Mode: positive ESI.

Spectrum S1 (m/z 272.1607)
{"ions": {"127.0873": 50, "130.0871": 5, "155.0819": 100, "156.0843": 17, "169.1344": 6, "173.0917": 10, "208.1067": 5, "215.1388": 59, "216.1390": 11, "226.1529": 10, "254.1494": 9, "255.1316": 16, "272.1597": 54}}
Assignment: [M+H]+ of C12H21N3O4; a weak lead is Gly-Pro-Val, CC(C)C(NC(=O)C1CCCN1C(=O)CN)C(=O)O or something close to it. Estimated probability 0.61. tR 1.1 min.
Peaks:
272.1597: precursor
254.1494: C12H20N3O3+
215.1388: C10H19N2O3+
208.1067: C10H14N3O2+
173.0917: C7H13N2O3+
169.1344: C9H17N2O+
155.0819: C7H11N2O2+
130.0871: C6H12NO2+
127.0873: C6H11N2O+
Chance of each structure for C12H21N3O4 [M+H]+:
Gly-Pro-Val, CC(C)C(NC(=O)C1CCCN1C(=O)CN)C(=O)O, p=0.61
other, p=0.39

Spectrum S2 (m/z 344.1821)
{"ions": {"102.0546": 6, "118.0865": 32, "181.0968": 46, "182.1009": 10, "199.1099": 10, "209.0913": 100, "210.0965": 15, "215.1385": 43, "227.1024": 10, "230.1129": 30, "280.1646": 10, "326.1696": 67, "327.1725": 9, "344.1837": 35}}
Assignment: Best ion formula, uncertain: C15H26N3O6+. This spectrum alone may not be enough to confirm it. Estimated probability 0.58. tR 1.4 min.
Peaks:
344.1837: precursor
326.1696: C15H24N3O5+
280.1646: C14H22N3O3+
230.1129: C9H16N3O4+
227.1024: C10H15N2O4+
215.1385: C10H19N2O3+
209.0913: C10H13N2O3+
199.1099: C12H13N3+•
181.0968: C9H13N2O2+
118.0865: C5H12NO2+
102.0546: C4H8NO2+
Chance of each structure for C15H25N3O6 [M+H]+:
Val-Glu-Pro, CC(C)C(N)C(=O)NC(CCC(=O)O)C(=O)N1CCCC1C(=O)O, p=0.34
Glu-Val-Pro, CC(C)C(NC(=O)C(N)CCC(=O)O)C(=O)N1CCCC1C(=O)O, p=0.04
other, p=0.62

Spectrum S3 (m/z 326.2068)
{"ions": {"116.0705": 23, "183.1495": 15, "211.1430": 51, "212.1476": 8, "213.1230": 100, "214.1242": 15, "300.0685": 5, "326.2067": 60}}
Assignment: [M+H]+ of C16H27N3O4; a weak lead is Ile-Pro-Pro, CCC(C)C(N)C(=O)N1CCCC1C(=O)N1CCCC1C(=O)O or something close to it. Class: Polypeptides. Estimated probability 0.52. tR 1.8 min.
Peaks:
326.2067: precursor
213.1230: C10H17N2O3+
211.1430: C11H19N2O2+
183.1495: C10H19N2O+
116.0705: C5H10NO2+
Chance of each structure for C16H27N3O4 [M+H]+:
Ile-Pro-Pro, CCC(C)C(N)C(=O)N1CCCC1C(=O)N1CCCC1C(=O)O, p=0.29
Leu-Pro-Pro, CC(C)CC(N)C(=O)N1CCCC1C(=O)N1CCCC1C(=O)O, p=0.29
other, p=0.42

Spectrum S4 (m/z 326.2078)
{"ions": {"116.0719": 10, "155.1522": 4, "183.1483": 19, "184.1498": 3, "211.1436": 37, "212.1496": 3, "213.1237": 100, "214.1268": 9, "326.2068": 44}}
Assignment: [M+H]+ of C16H27N3O4; a weak lead is Ile-Pro-Pro, CCC(C)C(N)C(=O)N1CCCC1C(=O)N1CCCC1C(=O)O or something close to it. Class: Polypeptides. Estimated probability 0.52. tR 2.3 min.
Peaks:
326.2068: precursor
213.1237: C10H17N2O3+
211.1436: C11H19N2O2+
183.1483: C10H19N2O+
Chance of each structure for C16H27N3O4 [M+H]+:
Ile-Pro-Pro, CCC(C)C(N)C(=O)N1CCCC1C(=O)N1CCCC1C(=O)O, p=0.29
Leu-Pro-Pro, CC(C)CC(N)C(=O)N1CCCC1C(=O)N1CCCC1C(=O)O, p=0.29
other, p=0.42

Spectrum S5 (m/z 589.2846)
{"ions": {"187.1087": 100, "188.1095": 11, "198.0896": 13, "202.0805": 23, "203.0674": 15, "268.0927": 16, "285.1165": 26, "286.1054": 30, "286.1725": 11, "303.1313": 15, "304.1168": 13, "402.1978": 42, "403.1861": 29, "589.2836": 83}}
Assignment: C24H41N6O11+; most likely C24H40N6O11 as [M+H]+. No structure assigned. Estimated probability 0.81. tR 3.0 min.
Peaks:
589.2836: precursor
403.1861: C21H27N2O6+
286.1725: C8H24N5O6+
268.0927: C11H14N3O5+
187.1087: C8H15N2O3+

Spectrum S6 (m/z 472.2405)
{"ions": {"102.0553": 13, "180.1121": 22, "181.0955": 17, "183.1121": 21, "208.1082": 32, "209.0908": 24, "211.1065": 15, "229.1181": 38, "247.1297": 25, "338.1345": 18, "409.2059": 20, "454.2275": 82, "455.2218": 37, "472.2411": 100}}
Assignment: Precursor loses H2O to 454.2275. By mass alone: 102.0553 C4H8NO2+. tR 3.1 min.

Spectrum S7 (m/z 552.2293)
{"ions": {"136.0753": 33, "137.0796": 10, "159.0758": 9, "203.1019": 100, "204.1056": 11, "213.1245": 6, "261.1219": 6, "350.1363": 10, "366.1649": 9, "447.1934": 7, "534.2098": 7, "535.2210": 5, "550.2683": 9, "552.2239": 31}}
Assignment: [M+H]+ of C24H33N5O10; a weak lead is CC(NC(=O)C(N)CC(=O)O)C(=O)NC(Cc1ccc(O)cc1)C(=O)N1CCCC1C(=O)NC(CO)C(=O)O or something close to it. Class: Polypeptides. Estimated probability 0.53. tR 3.1 min.
Peaks:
552.2239: precursor
447.1934: C19H31N2O10+
366.1649: C17H24N3O6+
213.1245: C10H17N2O3+
203.1019: C8H15N2O4+
159.0758: C6H11N2O3+
136.0753: C8H10NO+
Chance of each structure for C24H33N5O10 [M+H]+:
CC(NC(=O)C(N)CC(=O)O)C(=O)NC(Cc1ccc(O)cc1)C(=O)N1CCCC1C(=O)NC(CO)C(=O)O, p=0.53
other, p=0.47

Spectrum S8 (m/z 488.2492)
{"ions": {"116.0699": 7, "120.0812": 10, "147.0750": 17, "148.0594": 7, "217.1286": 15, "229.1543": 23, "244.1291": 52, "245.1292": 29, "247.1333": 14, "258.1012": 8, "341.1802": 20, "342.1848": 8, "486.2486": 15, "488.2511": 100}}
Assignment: By mass alone: 120.0812 C8H10N+, 116.0699 C5H10NO2+. Commonly read as 120.0812 (phenylalanine immonium), though other structures fit. tR 3.1 min.

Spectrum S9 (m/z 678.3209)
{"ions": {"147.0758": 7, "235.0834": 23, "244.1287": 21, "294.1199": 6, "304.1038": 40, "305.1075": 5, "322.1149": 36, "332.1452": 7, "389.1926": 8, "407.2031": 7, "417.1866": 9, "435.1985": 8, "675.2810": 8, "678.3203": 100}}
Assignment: Best ion formula, uncertain: C29H44N9O10+. Estimated probability 0.85. tR 3.2 min.
Peaks:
678.3203: precursor
235.0834: C10H11N4O3+
147.0758: C5H11N2O3+

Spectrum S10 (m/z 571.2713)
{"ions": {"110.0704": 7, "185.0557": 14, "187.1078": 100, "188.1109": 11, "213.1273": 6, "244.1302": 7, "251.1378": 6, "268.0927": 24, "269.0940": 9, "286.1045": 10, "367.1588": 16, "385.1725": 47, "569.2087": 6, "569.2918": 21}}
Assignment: C24H39N6O10+; most likely C24H38N6O10 as [M+H]+. No structure assigned. Estimated probability 0.77. tR 3.2 min.
Peaks:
268.0927: C11H14N3O5+
251.1378: C13H19N2O3+
213.1273: C15H17O+
187.1078: C8H15N2O3+
110.0704: C5H8N3+

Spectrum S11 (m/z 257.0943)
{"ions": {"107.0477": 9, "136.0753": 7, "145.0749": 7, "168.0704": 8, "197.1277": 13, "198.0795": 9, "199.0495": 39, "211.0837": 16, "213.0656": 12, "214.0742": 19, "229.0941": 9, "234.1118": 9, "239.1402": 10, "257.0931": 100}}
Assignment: The ion is C14H13N2O3+. This scan alone may not settle the call. tR 3.2 min.

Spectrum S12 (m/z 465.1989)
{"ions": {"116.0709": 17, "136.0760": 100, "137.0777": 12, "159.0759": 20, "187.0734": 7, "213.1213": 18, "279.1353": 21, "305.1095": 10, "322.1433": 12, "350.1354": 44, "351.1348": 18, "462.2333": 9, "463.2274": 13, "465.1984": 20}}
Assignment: By mass alone: 159.0759 C6H11N2O3+, 116.0709 C5H10NO2+. tR 3.2 min.

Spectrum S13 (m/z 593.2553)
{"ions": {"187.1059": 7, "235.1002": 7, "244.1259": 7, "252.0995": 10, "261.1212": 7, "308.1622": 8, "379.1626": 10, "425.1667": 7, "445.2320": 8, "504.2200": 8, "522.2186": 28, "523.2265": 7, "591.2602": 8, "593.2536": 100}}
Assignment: C24H38N6NaO10+; most likely C24H38N6O10 as [M+Na]+. No structure assigned. Another ion of the same compound would help confirm this. Estimated probability 0.78. tR 3.2 min.
Peaks:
593.2536: precursor
235.1002: C5H16N4NaO5+
187.1059: C6H16N2NaO3+

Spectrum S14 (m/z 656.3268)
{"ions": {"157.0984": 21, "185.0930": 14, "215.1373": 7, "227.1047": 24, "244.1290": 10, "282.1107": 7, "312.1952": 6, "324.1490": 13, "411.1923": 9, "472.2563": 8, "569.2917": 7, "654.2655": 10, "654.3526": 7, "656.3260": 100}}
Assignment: C28H46N7O11+; most likely C28H45N7O11 as [M+H]+. No structure assigned. Estimated probability 0.74. tR 3.2 min.
Peaks:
656.3260: precursor
569.2917: C25H41N6O9+
185.0930: C8H13N2O3+
Chance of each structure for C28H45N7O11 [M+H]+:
CCC(C)C(NC(=O)C(CCC(=O)O)NC(=O)C1CCCN1C(=O)C1CCCN1C(=O)C(N)CO)C(=O)NC(CC(N)=O)C(=O)O, p=0.39
CC(C)CC(NC(=O)C(CO)NC(=O)C1CCCN1C(=O)C(N)CC(N)=O)C(=O)NC(CCC(=O)O)C(=O)N1CCCC1C(=O)O, p=0.05
other, p=0.56

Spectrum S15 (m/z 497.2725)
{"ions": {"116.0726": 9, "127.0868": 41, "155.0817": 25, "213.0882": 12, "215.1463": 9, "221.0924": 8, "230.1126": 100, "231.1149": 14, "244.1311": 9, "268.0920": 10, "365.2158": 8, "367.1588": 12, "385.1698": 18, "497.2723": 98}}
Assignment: Best ion formula, uncertain: C22H37N6O7+. Estimated probability 0.58. tR 3.2 min.
Peaks:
497.2723: precursor
385.1698: C16H25N4O7+
367.1588: C16H23N4O6+
268.0920: C11H14N3O5+
230.1126: C9H16N3O4+
221.0924: C11H13N2O3+
155.0817: C7H11N2O2+
127.0868: C6H11N2O+
Chance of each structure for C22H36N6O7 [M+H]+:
CCC(C)C(NC(=O)C1CCCN1C(=O)CN)C(=O)N1CCCC1C(=O)NC(CC(N)=O)C(=O)O, p=0.32
CCC(C)C(NC(=O)CNC(=O)C1CCCN1)C(=O)N1CCCC1C(=O)NC(CC(N)=O)C(=O)O (in silico), p=0.03
other, p=0.65

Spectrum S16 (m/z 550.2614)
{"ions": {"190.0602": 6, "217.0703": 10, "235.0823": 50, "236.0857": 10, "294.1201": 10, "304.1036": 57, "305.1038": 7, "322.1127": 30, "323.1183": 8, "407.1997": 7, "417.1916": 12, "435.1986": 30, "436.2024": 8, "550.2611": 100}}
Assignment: C24H36N7O8+; most likely C24H35N7O8 as [M+H]+. No structure assigned. Class: Polypeptides. Estimated probability 0.82. tR 3.3 min.
Peaks:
550.2611: precursor
407.1997: C15H29N5O8+•
305.1038: C16H17O6+
190.0602: C9H8N3O2+

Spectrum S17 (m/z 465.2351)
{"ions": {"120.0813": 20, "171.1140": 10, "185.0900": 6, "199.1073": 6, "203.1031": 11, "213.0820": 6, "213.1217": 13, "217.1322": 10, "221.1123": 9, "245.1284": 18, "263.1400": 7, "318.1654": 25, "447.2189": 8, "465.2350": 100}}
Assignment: C22H33N4O7+; most likely C22H32N4O7 as [M+H]+. No structure assigned. Estimated probability 0.74. tR 3.3 min.
Peaks:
465.2350: precursor
318.1654: C13H24N3O6+
263.1400: C14H19N2O3+
245.1284: C14H17N2O2+
221.1123: C8H17N2O5+
217.1322: C13H17N2O+
213.1217: C10H17N2O3+
213.0820: C4H13N4O6+
203.1031: C8H15N2O4+
199.1073: C9H15N2O3+
120.0813: C8H10N+
Chance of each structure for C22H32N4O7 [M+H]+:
CC(O)C(NC(=O)C(NC(=O)C1CCCN1C(=O)C(N)Cc1ccccc1)C(C)O)C(=O)O (in silico), p=0.11
CC(O)C(NC(=O)C(NC(=O)C(Cc1ccccc1)NC(=O)C1CCCN1)C(C)O)C(=O)O (in silico), p=0.03
other, p=0.86

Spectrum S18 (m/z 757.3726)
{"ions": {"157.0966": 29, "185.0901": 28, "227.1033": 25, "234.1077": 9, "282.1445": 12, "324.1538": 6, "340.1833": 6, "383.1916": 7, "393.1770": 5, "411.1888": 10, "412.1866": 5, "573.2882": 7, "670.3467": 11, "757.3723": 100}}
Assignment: C32H53N8O13+; most likely C32H52N8O13 as [M+H]+. No structure assigned. Estimated probability 0.72. tR 3.3 min.
Peaks:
757.3723: precursor
340.1833: C11H26N5O7+
324.1538: C15H22N3O5+
157.0966: C7H13N2O2+

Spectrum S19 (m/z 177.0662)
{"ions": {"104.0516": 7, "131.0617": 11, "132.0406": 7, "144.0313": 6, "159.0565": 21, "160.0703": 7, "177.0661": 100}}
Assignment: Best ion formula, uncertain: C9H9N2O2+. This spectrum alone may not be enough to confirm it. tR 3.4 min.

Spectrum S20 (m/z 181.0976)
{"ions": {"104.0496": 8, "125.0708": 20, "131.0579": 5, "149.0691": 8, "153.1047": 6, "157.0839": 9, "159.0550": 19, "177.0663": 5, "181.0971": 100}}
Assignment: Best ion formula, uncertain: C9H13N2O2+. tR 3.4 min.

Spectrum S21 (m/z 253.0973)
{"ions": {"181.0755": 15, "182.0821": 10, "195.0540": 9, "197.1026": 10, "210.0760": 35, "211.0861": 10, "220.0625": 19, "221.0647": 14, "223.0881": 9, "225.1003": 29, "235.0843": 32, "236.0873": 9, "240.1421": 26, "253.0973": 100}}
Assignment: C15H13N2O2+; most likely C15H12N2O2 as [M+H]+. No structure assigned. tR 3.5 min.

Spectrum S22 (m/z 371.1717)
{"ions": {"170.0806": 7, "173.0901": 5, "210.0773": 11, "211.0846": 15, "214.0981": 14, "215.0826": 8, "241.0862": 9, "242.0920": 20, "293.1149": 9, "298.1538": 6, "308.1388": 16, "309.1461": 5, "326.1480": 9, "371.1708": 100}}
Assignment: Precursor loses CH3NO to 326.1480. Tentative formulas, best first: C19H23N4O4+ (88% of fragment height). tR 3.5 min.

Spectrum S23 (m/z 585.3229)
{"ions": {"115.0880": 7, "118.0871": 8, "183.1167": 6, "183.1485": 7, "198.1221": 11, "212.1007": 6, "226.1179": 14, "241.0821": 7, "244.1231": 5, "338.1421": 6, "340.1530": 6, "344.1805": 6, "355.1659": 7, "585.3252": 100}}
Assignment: By mass alone: 118.0871 C5H12NO2+. tR 3.5 min.

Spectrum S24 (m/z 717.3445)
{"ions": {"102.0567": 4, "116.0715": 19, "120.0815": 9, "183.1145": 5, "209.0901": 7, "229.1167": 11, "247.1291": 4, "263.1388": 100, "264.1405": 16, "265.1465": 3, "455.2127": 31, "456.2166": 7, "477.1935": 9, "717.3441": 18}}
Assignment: C34H49N6O11+; most likely C34H48N6O11 as [M+H]+. No structure assigned. Estimated probability 0.78. tR 3.5 min.
Peaks:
717.3441: precursor
263.1388: C14H19N2O3+
120.0815: C8H10N+
116.0715: C5H10NO2+

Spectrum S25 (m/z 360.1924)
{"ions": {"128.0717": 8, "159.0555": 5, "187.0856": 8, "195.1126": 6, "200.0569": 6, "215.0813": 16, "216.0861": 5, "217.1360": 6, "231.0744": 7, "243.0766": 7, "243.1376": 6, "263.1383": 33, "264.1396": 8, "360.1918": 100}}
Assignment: Tentative formulas, best first: C19H26N3O4+ (82% of fragment height). tR 3.5 min.

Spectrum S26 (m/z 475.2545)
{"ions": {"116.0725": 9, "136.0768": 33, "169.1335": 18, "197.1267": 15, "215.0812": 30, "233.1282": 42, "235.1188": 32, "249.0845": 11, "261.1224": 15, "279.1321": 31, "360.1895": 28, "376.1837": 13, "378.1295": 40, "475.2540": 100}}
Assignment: By mass alone: 136.0768 C8H10NO+. Commonly read as 136.0768 (tyrosine immonium), though other structures fit. tR 3.6 min.

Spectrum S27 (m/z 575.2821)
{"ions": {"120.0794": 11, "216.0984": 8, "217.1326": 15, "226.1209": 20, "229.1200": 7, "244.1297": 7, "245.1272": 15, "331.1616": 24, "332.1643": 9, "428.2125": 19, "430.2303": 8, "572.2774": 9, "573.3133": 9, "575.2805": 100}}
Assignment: Best ion formula, uncertain: C27H39N6O8+. Estimated probability 0.59. tR 3.6 min.
Peaks:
575.2805: precursor
428.2125: C18H30N5O7+
331.1616: C13H23N4O6+
245.1272: C14H17N2O2+
244.1297: C10H18N3O4+
229.1200: C11H13N6+
217.1326: C13H17N2O+
216.0984: C8H14N3O4+
Chance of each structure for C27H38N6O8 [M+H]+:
NC(=O)CCC(NC(=O)C1CCCN1C(=O)C1CCCN1C(=O)C(N)Cc1ccccc1)C(=O)NC(CO)C(=O)O, p=0.39
other, p=0.61

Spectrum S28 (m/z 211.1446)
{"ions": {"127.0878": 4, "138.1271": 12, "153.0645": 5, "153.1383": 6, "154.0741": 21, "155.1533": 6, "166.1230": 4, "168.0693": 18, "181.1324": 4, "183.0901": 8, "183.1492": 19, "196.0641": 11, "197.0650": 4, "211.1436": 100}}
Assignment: [M+H]+ of C11H18N2O2; a weak lead is Cyclo(proline-leucine), CC(C)CC1NC(=O)C2CCCN2C1=O or something close to it. Class: Carboxylic acids and derivatives. Estimated probability 0.56. tR 3.6 min.
Peaks:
211.1436: precursor
183.1492: C10H19N2O+
181.1324: C10H17N2O+
166.1230: C10H16NO+
155.1533: C9H19N2+
154.0741: C7H10N2O2+•
153.1383: C9H17N2+
153.0645: C7H9N2O2+
138.1271: C9H16N+
Chance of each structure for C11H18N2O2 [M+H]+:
Cyclo(proline-leucine), CC(C)CC1NC(=O)C2CCCN2C1=O, p=0.56
CCCCC1NC(=O)C2CCCN2C1=O, p=0.03
other, p=0.41

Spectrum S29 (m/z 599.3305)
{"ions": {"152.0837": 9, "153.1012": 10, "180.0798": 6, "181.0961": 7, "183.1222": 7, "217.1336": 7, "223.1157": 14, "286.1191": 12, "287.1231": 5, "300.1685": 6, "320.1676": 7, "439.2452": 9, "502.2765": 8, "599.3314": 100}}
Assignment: No confident match or formula. tR 3.7 min.

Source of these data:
Listed for the study as a whole: Pseudomonas, Stenotrophomonas, Achromobacter
Mass spectrometer: maXis
Health: cystic fibrosis lung isolate
Material: bacterial culture
Project: MicrobialIsolates CFlungs
Accession: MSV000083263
